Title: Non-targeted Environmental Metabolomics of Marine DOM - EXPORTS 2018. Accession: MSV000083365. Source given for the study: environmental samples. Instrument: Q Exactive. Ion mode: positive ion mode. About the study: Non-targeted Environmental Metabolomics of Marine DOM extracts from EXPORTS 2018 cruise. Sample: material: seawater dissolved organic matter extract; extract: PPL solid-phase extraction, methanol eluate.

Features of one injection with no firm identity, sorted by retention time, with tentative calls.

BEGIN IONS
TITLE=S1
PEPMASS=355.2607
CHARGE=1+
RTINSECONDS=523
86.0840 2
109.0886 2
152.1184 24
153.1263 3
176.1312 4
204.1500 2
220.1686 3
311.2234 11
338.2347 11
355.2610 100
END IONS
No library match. Ranked ion formulas (unconfirmed): C20H31N6+ (84% of fragment height). Neutral losses: NH3 to 338.2347. Low-mass fragments fit 152.1184 C8H14N3+.

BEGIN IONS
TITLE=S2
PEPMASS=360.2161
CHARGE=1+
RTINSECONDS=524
90.0315 11
91.0393 72 C3H7O3+
105.0336 55 C7H5O+
126.0914 22 C7H12NO+
154.0862 8 C8H12NO2+
157.0739 38
158.0816 56 C7H12NO3+
191.0703 34 C11H11O3+ (C10H19NO lost)
225.1241 10
360.2177 100 precursor
END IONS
Best ion formula, uncertain: C21H30NO4+. A better scan would help confirm this. Estimated probability 0.51.

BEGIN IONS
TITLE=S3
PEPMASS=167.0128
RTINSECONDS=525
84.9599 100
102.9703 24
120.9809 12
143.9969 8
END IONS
Reads as inorganic or metal-containing ion. Estimated probability 0.80.

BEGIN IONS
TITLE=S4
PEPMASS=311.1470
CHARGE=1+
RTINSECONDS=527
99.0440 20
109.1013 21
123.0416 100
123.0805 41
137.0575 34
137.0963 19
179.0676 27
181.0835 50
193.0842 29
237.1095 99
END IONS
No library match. Ranked ion formulas (unconfirmed): C14H24NaO6+ (100% of fragment height). Low-mass fragments fit 137.0963 C9H13O+, 109.1013 C8H13+, 99.0440 C5H7O2+.

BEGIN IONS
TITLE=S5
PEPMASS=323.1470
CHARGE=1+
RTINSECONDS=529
123.0417 9 C5H8NaO2+
123.0804 7
193.0842 9 C9H14NaO3+ (C6H10O3 lost)
209.0792 8 C9H14NaO4+ (C6H10O2 lost)
235.1314 15 C12H20NaO3+ (C3H4O3 lost)
262.2143 8
265.1050 24 C12H18NaO5+ (C3H6O lost)
305.1746 8
306.1772 9
323.1475 100 precursor
END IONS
Best ion formula, uncertain: C15H24NaO6+. Estimated probability 0.81.

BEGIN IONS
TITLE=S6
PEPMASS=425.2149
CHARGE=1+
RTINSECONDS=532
123.0418 100 C5H8NaO2+
137.0575 35 C6H10NaO2+
177.0892 22 C9H14NaO2+
179.0681 25 C8H12NaO3+
181.0841 24 C8H14NaO3+
193.0835 19 C9H14NaO3+
195.0992 19 C9H16NaO3+
237.1099 75 C11H18NaO4+ (C9H16O4 lost)
277.1408 21 C14H22NaO4+ (C6H12O4 lost)
295.1514 32 C14H24NaO5+ (C6H10O3 lost)
END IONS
Likely formula C20H34O8 ([M+Na]+, ion C20H34NaO8+). Estimated probability 0.86.

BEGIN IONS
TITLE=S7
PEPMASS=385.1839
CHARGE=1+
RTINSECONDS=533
95.0856 18 C7H11+
97.0648 16 C6H9O+
123.0417 100 C5H8NaO2+
123.0804 19
137.0574 43 C6H10NaO2+
179.0679 19 C8H12NaO3+
193.0835 20 C9H14NaO3+ (C8H16O5 lost)
197.0783 39 C8H14NaO4+ (C9H16O4 lost)
237.1092 61 C11H18NaO4+ (C6H12O4 lost)
311.1473 25 C14H24NaO6+ (C3H6O2 lost)
END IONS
Best ion formula, uncertain: C17H30NaO8+. Estimated probability 0.62.

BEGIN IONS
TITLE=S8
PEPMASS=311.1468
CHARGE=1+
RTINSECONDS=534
95.0859 23 C7H11+
123.0416 79 C5H8NaO2+ (C9H16O4 lost)
123.0806 28
137.0577 24 C6H10NaO2+ (C8H14O4 lost)
137.0960 23 C9H13O+ (C5H11NaO5 lost)
179.0679 26 C8H12NaO3+ (C6H12O3 lost)
181.0838 53 C8H14NaO3+ (C6H10O3 lost)
193.0846 26 C9H14NaO3+ (C5H10O3 lost)
237.1098 94 C11H18NaO4+ (C3H6O2 lost)
311.1476 100 precursor
END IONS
Best ion formula, uncertain: C14H24NaO6+. Estimated probability 0.77.

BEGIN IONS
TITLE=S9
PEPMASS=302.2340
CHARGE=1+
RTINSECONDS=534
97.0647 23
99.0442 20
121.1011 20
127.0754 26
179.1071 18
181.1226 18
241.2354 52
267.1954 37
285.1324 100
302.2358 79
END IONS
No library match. No formula scored well. Low-mass fragments fit 127.0754 C7H11O2+, 99.0442 C5H7O2+, 97.0647 C6H9O+.

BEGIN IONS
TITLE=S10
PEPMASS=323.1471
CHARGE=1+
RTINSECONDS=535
123.0415 8 C5H8NaO2+
123.0805 7
177.0901 7
193.0839 9 C9H14NaO3+ (C6H10O3 lost)
209.0782 8 C9H14NaO4+ (C6H10O2 lost)
235.1312 19 C12H20NaO3+ (C3H4O3 lost)
259.1690 7
265.1046 27 C12H18NaO5+ (C3H6O lost)
305.1751 11
323.1469 100 precursor
END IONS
Likely formula C15H24O6 ([M+Na]+, ion C15H24NaO6+). Estimated probability 0.89.

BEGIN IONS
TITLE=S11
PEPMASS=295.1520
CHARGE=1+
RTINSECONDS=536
90.9768 30
107.0857 11 C8H11+ (C6H13NaO5 lost)
121.1011 11 C9H13+ (C5H11NaO5 lost)
123.0418 30 C5H8NaO2+ (C9H16O3 lost)
123.0803 19
158.9641 15
179.0681 35 C8H12NaO3+ (C6H12O2 lost)
195.0993 31 C9H16NaO3+ (C5H8O2 lost)
237.1099 84 C11H18NaO4+ (C3H6O lost)
295.1521 100 precursor
END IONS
Best ion formula, uncertain: C14H24NaO5+. Estimated probability 0.58.

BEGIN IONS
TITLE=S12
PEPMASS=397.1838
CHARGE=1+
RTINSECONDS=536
101.0598 39 C5H9O2+
121.0628 16 C6H10NaO+
123.0416 51 C5H8NaO2+
123.0805 20
137.0576 20 C6H10NaO2+
193.0843 33 C9H14NaO3+
207.0995 20 C10H16NaO3+ (C8H14O5 lost)
209.0786 100 C9H14NaO4+ (C9H16O4 lost)
237.1102 65 C11H18NaO4+ (C7H12O4 lost)
267.1197 27 C12H20NaO5+ (C6H10O3 lost)
END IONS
Likely formula C18H30O8 ([M+Na]+, ion C18H30NaO8+). Estimated probability 0.86.

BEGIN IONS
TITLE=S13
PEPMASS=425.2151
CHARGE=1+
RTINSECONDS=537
123.0417 100 C5H8NaO2+
123.0804 20
137.0576 36 C6H10NaO2+
177.0893 17 C9H14NaO2+
179.0684 27 C8H12NaO3+
181.0836 28 C8H14NaO3+
193.0838 25 C9H14NaO3+
195.0992 18 C9H16NaO3+
237.1100 69 C11H18NaO4+ (C9H16O4 lost)
295.1523 40 C14H24NaO5+ (C6H10O3 lost)
END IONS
Likely formula C20H34O8 ([M+Na]+, ion C20H34NaO8+). Estimated probability 0.88.

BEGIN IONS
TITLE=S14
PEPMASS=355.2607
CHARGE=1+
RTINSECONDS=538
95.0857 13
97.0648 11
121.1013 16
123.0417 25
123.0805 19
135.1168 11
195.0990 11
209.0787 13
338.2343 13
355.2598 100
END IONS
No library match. No formula scored well. Neutral losses: NH3 to 338.2343. Low-mass fragments fit 135.1168 C10H15+, 121.1013 C9H13+, 97.0648 C6H9O+, 95.0857 C7H11+.

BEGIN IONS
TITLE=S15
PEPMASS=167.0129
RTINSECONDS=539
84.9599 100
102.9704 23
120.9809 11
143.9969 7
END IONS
Reads as inorganic or metal-containing ion. Estimated probability 0.80.

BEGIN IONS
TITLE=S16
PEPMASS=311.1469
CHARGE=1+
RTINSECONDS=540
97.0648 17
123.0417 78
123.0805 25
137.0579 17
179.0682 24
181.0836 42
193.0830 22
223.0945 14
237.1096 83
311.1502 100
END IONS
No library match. Ranked ion formulas (unconfirmed): C14H24NaO6+ (87% of fragment height). Low-mass fragments fit 97.0648 C6H9O+.

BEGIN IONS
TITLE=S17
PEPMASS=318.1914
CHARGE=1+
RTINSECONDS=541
95.0856 49 C7H11+
97.0649 100 C6H9O+
99.0442 67 C5H7O2+
101.0598 90 C5H9O2+
109.0648 44 C7H9O+
109.1014 39 C8H13+
113.0598 59 C6H9O2+
123.0805 42
137.0962 37 C9H13O+ (C6H15NO5 lost)
169.0861 56 C9H13O3+ (C6H15NO3 lost)
END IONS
Likely formula C15H24O6 ([M+NH4]+, ion C15H28NO6+). Estimated probability 0.90.

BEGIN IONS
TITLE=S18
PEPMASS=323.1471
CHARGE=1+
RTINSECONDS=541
123.0419 10 C5H8NaO2+
123.0806 7
177.0894 7 C9H14NaO2+ (C6H10O4 lost)
193.0833 8 C9H14NaO3+ (C6H10O3 lost)
209.0782 7 C9H14NaO4+ (C6H10O2 lost)
235.1308 18 C12H20NaO3+ (C3H4O3 lost)
259.1693 7
265.1047 25 C12H18NaO5+ (C3H6O lost)
305.1749 7
323.1471 100 precursor
END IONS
Best ion formula, uncertain: C15H24NaO6+. Estimated probability 0.78.

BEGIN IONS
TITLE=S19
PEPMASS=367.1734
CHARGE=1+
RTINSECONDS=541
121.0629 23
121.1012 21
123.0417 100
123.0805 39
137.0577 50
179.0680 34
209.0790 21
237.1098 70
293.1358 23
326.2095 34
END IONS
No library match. No formula scored well. Low-mass fragments fit 121.1012 C9H13+.

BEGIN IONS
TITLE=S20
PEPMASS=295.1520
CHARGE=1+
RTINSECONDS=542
90.9767 30
107.0856 36 C8H11+ (C6H13NaO5 lost)
123.0417 31 C5H8NaO2+ (C9H16O3 lost)
123.0806 26
131.0856 29 C10H11+ (C4H13NaO5 lost)
149.0964 27 C10H13O+ (C4H11NaO4 lost)
179.0682 32 C8H12NaO3+ (C6H12O2 lost)
195.0994 38 C9H16NaO3+ (C5H8O2 lost)
237.1100 83 C11H18NaO4+ (C3H6O lost)
295.1522 100 precursor
END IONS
Likely formula C14H24O5 ([M+Na]+, ion C14H24NaO5+). A better scan would help confirm this. Estimated probability 0.71.

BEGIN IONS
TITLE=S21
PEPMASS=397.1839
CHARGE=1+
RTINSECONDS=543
121.0629 12 C6H10NaO+
123.0416 54 C5H8NaO2+
137.0574 19 C6H10NaO2+
177.0889 11 C9H14NaO2+
193.0842 33 C9H14NaO3+
207.0995 18 C10H16NaO3+ (C8H14O5 lost)
209.0786 100 C9H14NaO4+ (C9H16O4 lost)
237.1101 46 C11H18NaO4+ (C7H12O4 lost)
267.1204 17 C12H20NaO5+ (C6H10O3 lost)
379.3112 13
END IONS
Likely formula C18H30O8 ([M+Na]+, ion C18H30NaO8+). Estimated probability 0.85.

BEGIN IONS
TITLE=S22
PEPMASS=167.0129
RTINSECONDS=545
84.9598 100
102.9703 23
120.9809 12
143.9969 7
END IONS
Reads as inorganic or metal-containing ion. Estimated probability 0.80.

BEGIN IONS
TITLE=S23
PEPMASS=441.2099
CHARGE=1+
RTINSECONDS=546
123.0417 100 C5H8NaO2+
137.0577 36 C6H10NaO2+
179.0685 23 C8H12NaO3+
181.0842 24 C8H14NaO3+
193.0835 27 C9H14NaO3+
197.0791 26 C8H14NaO4+
237.1095 39 C11H18NaO4+
251.1263 23 C12H20NaO4+ (C8H14O5 lost)
253.1047 19 C11H18NaO5+ (C9H16O4 lost)
311.1461 19 C14H24NaO6+ (C6H10O3 lost)
END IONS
Likely formula C20H34O9 ([M+Na]+, ion C20H34NaO9+). Estimated probability 0.78.

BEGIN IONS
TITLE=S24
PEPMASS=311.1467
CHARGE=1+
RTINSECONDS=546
97.0648 39 C6H9O+
99.0442 22 C5H7O2+
109.1015 22 C8H13+
123.0417 89 C5H8NaO2+ (C9H16O4 lost)
123.0805 47
137.0573 36 C6H10NaO2+ (C8H14O4 lost)
179.0683 30 C8H12NaO3+ (C6H12O3 lost)
181.0836 52 C8H14NaO3+ (C6H10O3 lost)
237.1097 100 C11H18NaO4+ (C3H6O2 lost)
284.1250 23
END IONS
Best ion formula, uncertain: C14H24NaO6+. Estimated probability 0.77.

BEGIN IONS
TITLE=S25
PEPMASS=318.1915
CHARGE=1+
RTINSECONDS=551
95.0857 8 C7H11+
97.0649 17 C6H9O+
99.0441 12 C5H7O2+
101.0598 14 C5H9O2+
109.0648 7 C7H9O+
109.1013 8 C8H13+
113.0598 100 C6H9O2+
115.0753 7 C6H11O2+
123.0807 9
169.0862 8 C9H13O3+ (C6H15NO3 lost)
END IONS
Likely formula C15H24O6 ([M+NH4]+, ion C15H28NO6+). Estimated probability 0.88.

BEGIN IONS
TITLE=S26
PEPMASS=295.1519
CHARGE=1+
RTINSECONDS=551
90.9767 33
123.0418 36 C5H8NaO2+ (C9H16O3 lost)
123.0804 18
149.0238 19
158.9641 16
179.0682 29 C8H12NaO3+ (C6H12O2 lost)
195.0994 32 C9H16NaO3+ (C5H8O2 lost)
237.1101 80 C11H18NaO4+ (C3H6O lost)
277.1806 16
295.1523 100 precursor
END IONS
Best ion formula, uncertain: C14H24NaO5+. Estimated probability 0.54.

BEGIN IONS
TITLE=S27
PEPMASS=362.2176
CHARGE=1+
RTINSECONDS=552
85.0648 17 C5H9O+
97.0649 67 C6H9O+
99.0442 100 C5H7O2+
101.0598 43 C5H9O2+
111.0805 29 C7H11O+
113.0598 36 C6H9O2+
115.0754 22 C6H11O2+
123.0805 30
141.0914 14 C8H13O2+
157.0862 19 C8H13O3+
END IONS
Likely formula C17H28O7 ([M+NH4]+, ion C17H32NO7+). Estimated probability 0.76.

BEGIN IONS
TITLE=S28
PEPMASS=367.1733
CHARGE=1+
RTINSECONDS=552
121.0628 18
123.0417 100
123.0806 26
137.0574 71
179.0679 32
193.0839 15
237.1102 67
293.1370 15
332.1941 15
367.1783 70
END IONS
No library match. Ranked ion formulas (unconfirmed): C17H28NaO7+ (92% of fragment height).

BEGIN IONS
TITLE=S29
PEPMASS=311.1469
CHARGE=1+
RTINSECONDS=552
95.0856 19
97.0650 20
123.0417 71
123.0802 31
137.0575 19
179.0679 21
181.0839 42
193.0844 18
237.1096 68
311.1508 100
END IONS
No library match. Ranked ion formulas (unconfirmed): C14H24NaO6+ (91% of fragment height). Low-mass fragments fit 97.0650 C6H9O+, 95.0856 C7H11+.

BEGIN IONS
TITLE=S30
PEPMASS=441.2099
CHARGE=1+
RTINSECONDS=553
121.0622 15 C6H10NaO+
123.0416 100 C5H8NaO2+
123.0806 13
137.0574 34 C6H10NaO2+
179.0680 22 C8H12NaO3+
193.0844 16 C9H14NaO3+
197.0782 15 C8H14NaO4+
237.1102 34 C11H18NaO4+
251.1253 26 C12H20NaO4+ (C8H14O5 lost)
311.1480 21
END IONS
Likely formula C20H34O9 ([M+Na]+, ion C20H34NaO9+). Estimated probability 0.79.

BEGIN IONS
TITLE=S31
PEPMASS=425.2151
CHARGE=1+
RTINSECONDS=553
97.0648 15 C6H9O+
123.0417 100 C5H8NaO2+
137.0575 42 C6H10NaO2+
177.0891 14 C9H14NaO2+
179.0681 29 C8H12NaO3+
181.0835 45 C8H14NaO3+
193.0835 21 C9H14NaO3+
195.0998 15 C9H16NaO3+
237.1100 80 C11H18NaO4+ (C9H16O4 lost)
295.1510 29 C14H24NaO5+ (C6H10O3 lost)
END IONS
Likely formula C20H34O8 ([M+Na]+, ion C20H34NaO8+). Estimated probability 0.86.

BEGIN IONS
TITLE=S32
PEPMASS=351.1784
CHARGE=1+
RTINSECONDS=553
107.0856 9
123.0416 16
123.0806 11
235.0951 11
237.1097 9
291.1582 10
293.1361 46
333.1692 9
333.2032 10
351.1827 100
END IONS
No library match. No formula scored well. Neutral losses: H2O to 333.1692, C2H4O2 to 291.1582. Low-mass fragments fit 107.0856 C8H11+.

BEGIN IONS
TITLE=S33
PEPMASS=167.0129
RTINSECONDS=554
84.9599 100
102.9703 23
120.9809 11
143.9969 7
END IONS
Reads as inorganic or metal-containing ion. Estimated probability 0.80.

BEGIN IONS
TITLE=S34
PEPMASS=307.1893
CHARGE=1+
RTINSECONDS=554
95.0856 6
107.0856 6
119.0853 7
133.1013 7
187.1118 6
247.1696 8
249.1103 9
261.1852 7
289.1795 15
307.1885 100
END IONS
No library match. No formula scored well. Neutral losses: H2O to 289.1795. Low-mass fragments fit 133.1013 C10H13+, 119.0853 C9H11+, 107.0856 C8H11+, 95.0856 C7H11+.
